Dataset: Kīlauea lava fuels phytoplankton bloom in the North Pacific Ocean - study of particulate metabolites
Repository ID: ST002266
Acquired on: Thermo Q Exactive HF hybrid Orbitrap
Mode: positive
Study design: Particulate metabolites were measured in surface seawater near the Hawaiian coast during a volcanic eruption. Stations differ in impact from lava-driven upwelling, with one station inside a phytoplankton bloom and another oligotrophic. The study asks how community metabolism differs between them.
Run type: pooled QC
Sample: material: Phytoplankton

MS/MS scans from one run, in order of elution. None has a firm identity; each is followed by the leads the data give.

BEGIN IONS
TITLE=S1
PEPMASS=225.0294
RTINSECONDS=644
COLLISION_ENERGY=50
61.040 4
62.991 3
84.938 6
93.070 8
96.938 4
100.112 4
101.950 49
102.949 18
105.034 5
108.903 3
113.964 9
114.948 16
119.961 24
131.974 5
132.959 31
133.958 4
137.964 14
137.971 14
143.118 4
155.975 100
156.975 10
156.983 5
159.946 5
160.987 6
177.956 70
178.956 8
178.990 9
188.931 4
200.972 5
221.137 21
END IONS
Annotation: Likely inorganic or metal-containing ion. Confidence 0.80.

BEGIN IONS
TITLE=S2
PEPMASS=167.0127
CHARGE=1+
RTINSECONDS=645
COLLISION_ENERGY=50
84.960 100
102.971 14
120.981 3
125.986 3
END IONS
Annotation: Likely calcium adduct ion: CaC5H7N2O2+. Confidence 0.89.

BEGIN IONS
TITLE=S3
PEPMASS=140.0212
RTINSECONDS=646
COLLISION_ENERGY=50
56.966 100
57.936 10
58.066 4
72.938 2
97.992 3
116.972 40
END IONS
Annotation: Likely inorganic or metal-containing ion. Confidence 0.80.

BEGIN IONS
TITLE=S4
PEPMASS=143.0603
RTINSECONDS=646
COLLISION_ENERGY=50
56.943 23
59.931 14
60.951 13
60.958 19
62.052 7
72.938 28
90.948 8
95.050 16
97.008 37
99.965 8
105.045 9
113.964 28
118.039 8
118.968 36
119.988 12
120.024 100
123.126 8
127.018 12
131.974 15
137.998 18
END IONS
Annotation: No formula scored well. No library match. The spectrum may be mixed.

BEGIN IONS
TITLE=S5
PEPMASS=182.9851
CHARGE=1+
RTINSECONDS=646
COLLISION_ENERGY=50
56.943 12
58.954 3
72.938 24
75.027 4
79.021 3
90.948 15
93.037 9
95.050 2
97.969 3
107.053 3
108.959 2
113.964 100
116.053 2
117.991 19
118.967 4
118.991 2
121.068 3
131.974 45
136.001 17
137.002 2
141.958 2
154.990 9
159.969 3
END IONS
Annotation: Likely inorganic or metal-containing ion. Confidence 0.80.

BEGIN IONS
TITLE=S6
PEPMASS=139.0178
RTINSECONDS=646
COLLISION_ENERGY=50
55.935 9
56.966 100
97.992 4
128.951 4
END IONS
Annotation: Likely inorganic or metal-containing ion. Confidence 0.65.

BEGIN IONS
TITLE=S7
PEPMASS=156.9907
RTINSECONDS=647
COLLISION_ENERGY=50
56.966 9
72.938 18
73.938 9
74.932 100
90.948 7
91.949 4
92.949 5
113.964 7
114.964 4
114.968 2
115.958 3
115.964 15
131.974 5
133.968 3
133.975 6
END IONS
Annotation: Likely inorganic or metal-containing ion. Confidence 0.80. The spectrum may be mixed.

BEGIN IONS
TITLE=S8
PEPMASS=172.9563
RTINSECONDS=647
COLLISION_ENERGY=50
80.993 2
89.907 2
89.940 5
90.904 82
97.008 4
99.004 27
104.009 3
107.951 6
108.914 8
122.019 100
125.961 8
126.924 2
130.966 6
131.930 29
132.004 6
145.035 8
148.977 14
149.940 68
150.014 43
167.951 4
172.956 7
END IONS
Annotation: Likely inorganic or metal-containing ion. A better scan would help confirm this. Confidence 0.78. The spectrum may be mixed.

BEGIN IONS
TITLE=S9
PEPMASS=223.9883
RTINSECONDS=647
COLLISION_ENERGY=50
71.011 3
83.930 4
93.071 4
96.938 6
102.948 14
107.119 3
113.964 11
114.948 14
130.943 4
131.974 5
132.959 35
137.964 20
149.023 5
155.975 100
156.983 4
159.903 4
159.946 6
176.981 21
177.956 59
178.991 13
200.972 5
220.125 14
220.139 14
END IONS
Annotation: Likely inorganic or metal-containing ion. Confidence 0.80.

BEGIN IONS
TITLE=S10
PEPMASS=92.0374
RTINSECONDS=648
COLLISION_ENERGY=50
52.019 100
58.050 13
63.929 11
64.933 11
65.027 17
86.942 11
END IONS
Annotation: Losses from the precursor: HCN to 65.027, H2S to 58.050. No formula scored well. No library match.

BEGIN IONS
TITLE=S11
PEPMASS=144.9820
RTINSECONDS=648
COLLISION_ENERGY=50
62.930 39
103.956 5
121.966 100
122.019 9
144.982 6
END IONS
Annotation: Likely inorganic or metal-containing ion. Confidence 0.80.

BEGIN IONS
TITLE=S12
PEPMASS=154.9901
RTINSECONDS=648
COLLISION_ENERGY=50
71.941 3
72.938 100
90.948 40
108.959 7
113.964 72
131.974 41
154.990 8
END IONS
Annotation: Likely inorganic or metal-containing ion. Confidence 0.80.

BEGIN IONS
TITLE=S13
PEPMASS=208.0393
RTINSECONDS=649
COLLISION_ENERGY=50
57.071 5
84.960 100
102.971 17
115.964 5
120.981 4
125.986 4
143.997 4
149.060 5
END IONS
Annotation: Likely calcium adduct ion: CaC7H10N3O2+. Confidence 0.80.

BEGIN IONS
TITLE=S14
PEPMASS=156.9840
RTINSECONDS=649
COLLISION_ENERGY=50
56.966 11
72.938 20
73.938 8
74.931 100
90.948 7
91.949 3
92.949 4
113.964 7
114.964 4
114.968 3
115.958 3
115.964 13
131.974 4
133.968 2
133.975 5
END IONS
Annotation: Likely inorganic or metal-containing ion. Confidence 0.80.

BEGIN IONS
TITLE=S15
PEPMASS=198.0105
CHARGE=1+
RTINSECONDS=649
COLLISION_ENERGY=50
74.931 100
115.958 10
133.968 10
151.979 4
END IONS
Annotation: Likely inorganic or metal-containing ion. Confidence 0.80.

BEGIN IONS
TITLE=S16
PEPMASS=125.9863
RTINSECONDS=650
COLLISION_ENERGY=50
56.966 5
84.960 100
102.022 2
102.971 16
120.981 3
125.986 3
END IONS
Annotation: Likely calcium adduct ion: CaC3H4NO2+. Confidence 0.65.
